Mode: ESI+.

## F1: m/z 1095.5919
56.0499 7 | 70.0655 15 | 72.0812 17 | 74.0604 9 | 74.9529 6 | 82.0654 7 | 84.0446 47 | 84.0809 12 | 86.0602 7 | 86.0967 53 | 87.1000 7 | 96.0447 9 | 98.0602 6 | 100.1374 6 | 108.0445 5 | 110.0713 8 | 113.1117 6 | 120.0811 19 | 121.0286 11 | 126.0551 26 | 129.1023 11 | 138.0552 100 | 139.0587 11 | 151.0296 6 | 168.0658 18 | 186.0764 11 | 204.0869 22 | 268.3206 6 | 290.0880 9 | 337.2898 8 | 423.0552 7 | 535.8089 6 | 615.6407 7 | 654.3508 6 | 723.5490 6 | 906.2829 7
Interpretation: Small ions: 168.0658 C8H10NO3+, 138.0552 C7H8NO2+, 129.1023 C6H13N2O+, 126.0551 C6H8NO2+, 120.0811 C8H10N+, 110.0713 C5H8N3+, 108.0445 C6H6NO+, 98.0602 C5H8NO+, 96.0447 C5H6NO+, 86.0967 C5H12N+, 86.0602 C4H8NO+, 84.0809 C5H10N+, 84.0446 C4H6NO+, 82.0654 C5H8N+, 74.0604 C3H8NO+, 72.0812 C4H10N+, 70.0655 C4H8N+, 56.0499 C3H6N+. Commonly read as 120.0811 (phenylalanine immonium), 86.0967 (leucine or isoleucine immonium), 84.0446 (glutamate or glutamine fragment), though other structures fit. No formula scored well. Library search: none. Elutes at 4.0 min.

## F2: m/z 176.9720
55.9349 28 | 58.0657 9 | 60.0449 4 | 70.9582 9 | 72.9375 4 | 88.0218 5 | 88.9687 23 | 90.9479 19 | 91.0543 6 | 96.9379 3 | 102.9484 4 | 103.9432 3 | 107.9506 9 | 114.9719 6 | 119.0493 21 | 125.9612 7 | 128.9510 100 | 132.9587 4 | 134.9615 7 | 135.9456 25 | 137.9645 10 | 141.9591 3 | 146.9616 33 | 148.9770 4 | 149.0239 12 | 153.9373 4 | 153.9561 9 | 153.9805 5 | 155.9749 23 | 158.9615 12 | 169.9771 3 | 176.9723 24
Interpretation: Likely inorganic or metal-containing ion. Estimated probability 0.80. Elutes at 4.4 min.

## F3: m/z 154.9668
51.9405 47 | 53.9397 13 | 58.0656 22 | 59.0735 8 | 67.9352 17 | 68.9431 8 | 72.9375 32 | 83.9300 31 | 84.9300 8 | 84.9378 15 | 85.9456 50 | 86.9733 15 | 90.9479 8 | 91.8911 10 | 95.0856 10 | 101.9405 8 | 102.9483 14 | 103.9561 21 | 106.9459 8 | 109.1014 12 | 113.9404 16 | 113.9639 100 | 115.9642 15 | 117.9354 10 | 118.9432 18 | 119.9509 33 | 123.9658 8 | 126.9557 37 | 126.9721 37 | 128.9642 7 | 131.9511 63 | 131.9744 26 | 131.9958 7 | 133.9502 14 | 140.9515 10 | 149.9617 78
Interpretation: Likely inorganic or metal-containing ion. Estimated probability 0.80. Elutes at 4.7 min.

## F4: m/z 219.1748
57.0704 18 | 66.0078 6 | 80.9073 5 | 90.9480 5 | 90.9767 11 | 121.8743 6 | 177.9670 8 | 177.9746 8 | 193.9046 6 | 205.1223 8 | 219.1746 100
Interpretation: Tentative composition C15H23O+. Elutes at 5.1 min.

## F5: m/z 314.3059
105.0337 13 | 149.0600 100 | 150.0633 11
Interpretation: Tentative composition C19H40NO2+. This scan alone may not settle the call. Elutes at 5.5 min.

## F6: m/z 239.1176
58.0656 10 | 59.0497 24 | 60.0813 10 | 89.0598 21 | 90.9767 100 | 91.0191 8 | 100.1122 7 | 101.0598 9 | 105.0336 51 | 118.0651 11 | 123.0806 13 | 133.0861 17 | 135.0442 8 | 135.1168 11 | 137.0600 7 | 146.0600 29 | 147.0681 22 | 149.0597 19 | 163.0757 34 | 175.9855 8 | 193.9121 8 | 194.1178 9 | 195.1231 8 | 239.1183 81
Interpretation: Tentative composition C15H15N2O+. This spectrum alone may not be enough to confirm it. Elutes at 5.8 min.

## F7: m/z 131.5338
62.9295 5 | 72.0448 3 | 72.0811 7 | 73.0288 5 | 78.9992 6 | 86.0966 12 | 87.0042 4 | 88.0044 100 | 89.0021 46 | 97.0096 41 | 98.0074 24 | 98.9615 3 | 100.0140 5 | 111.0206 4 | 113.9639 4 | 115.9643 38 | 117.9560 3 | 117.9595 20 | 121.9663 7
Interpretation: No formula scored well. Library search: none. Elutes at 6.3 min.

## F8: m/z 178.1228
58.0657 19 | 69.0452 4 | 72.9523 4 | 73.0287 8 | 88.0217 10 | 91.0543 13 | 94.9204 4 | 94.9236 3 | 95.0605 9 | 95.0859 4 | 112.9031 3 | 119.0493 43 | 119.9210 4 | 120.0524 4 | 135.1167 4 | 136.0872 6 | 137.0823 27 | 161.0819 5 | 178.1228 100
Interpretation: C11H16NO+; most likely C11H16NO as [M]+. No structure assigned. Estimated probability 0.74. Elutes at 6.6 min.
Peaks:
  58.0657: C3H8N+
  91.0543: C7H7+ (C4H9NO lost)
  95.0859: C7H11+ (C4H5NO lost)
  119.0493: C8H7O+ (C3H9N lost)
  135.1167: C10H15+ (HNCO lost)
  178.1228: C11H16NO+ (precursor)
Possible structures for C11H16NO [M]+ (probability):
  (2-formylphenyl)methyl-trimethylazanium, C[N+](C)(C)Cc1ccccc1C=O 0.34
  trimethyl(phenacyl)azanium, C[N+](C)(C)CC(=O)c1ccccc1 0.18
  (3-formylphenyl)methyl-trimethylazanium, C[N+](C)(C)Cc1cccc(C=O)c1 0.16
  (4-formylphenyl)methyl-trimethylazanium, C[N+](C)(C)Cc1ccc(C=O)cc1 0.05
  not listed 0.27

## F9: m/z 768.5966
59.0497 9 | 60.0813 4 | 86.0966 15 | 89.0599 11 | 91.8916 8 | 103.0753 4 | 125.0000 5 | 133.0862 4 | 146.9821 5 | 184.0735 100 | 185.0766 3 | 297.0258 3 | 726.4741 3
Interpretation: Small ions: 89.0599 C4H9O2+, 86.0966 C5H12N+, 59.0497 C3H7O+. No formula scored well. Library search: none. Elutes at 6.7 min.

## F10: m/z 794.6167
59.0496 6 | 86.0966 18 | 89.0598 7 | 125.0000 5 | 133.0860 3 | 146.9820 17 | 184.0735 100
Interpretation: Small ions: 89.0598 C4H9O2+, 86.0966 C5H12N+, 59.0496 C3H7O+. No formula scored well. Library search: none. Elutes at 6.7 min.

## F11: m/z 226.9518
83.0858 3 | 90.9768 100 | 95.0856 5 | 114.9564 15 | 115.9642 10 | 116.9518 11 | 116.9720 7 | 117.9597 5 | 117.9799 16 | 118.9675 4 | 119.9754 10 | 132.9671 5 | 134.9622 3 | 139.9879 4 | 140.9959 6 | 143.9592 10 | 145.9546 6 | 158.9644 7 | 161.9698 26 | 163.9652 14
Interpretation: Likely inorganic or metal-containing ion. Estimated probability 0.80. Elutes at 6.8 min.

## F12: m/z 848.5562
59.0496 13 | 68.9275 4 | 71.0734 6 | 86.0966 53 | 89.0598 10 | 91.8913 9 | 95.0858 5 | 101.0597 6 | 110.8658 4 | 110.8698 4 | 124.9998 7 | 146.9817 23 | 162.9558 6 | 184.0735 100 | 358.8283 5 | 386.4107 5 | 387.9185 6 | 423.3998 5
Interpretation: Small ions: 101.0597 C5H9O2+, 89.0598 C4H9O2+, 86.0966 C5H12N+, 59.0496 C3H7O+. No formula scored well. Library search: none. Elutes at 7.0 min.

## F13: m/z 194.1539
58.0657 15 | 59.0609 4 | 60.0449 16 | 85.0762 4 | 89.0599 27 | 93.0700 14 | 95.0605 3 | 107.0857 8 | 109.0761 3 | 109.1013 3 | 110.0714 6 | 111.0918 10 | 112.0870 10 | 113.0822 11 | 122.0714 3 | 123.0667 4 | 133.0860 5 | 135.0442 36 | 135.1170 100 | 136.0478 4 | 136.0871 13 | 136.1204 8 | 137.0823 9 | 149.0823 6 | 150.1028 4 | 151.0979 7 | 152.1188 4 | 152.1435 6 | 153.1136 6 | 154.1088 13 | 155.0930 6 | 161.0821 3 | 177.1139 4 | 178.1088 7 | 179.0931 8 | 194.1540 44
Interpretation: C12H20NO+; most likely C12H19NO as [M+H]+. No structure assigned. This scan alone may not settle the call. Estimated probability 0.83. Elutes at 7.2 min.
Peaks:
  58.0657: C3H8N+
  60.0449: C2H6NO+
  93.0700: C7H9+
  107.0857: C8H11+ (C4H9NO lost)
  135.1170: C10H15+ (C2H5NO lost)
  152.1435: C10H18N+ (C2H2O lost)
  194.1540: C12H20NO+ (precursor)

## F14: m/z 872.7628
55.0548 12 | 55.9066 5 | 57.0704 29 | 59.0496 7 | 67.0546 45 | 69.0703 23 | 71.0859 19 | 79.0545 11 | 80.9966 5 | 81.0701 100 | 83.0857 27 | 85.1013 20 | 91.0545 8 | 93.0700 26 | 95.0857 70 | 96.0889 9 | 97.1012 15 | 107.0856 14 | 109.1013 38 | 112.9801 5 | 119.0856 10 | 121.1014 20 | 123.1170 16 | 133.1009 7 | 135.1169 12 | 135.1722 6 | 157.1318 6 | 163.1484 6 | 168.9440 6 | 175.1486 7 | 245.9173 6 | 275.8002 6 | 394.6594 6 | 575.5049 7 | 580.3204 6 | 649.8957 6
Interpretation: Small ions: 163.1484 C12H19+, 135.1169 C10H15+, 133.1009 C10H13+, 123.1170 C9H15+, 121.1014 C9H13+, 119.0856 C9H11+, 109.1013 C8H13+, 107.0856 C8H11+, 97.1012 C7H13+, 95.0857 C7H11+, 93.0700 C7H9+, 91.0545 C7H7+, 85.1013 C6H13+, 83.0857 C6H11+, 81.0701 C6H9+, 79.0545 C6H7+, 71.0859 C5H11+, 69.0703 C5H9+, 67.0546 C5H7+, 59.0496 C3H7O+, 57.0704 C4H9+, 55.0548 C4H7+. No formula scored well. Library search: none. Elutes at 7.7 min.

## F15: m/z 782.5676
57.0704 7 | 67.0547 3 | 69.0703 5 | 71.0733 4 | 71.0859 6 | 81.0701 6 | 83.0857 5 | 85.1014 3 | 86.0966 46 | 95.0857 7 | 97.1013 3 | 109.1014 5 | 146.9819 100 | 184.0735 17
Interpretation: C42H82NNaO8P+; most likely C42H82NO8P as [M+Na]+. No structure assigned. Class: Glycerophospholipids. Estimated probability 0.73. Elutes at 8.2 min.
Peaks:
  57.0704: C4H9+
  69.0703: C5H9+
  71.0859: C5H11+
  81.0701: C6H9+
  83.0857: C6H11+
  86.0966: C5H12N+
  95.0857: C7H11+
  109.1014: C8H13+
  146.9819: C2H5NaO4P+

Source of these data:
Mass spectrometer: Q Exactive
Method: C18 positive mode DDA Q Exactive
Run type: blank
Data set: Maternal Infant Mouse Antibiotics
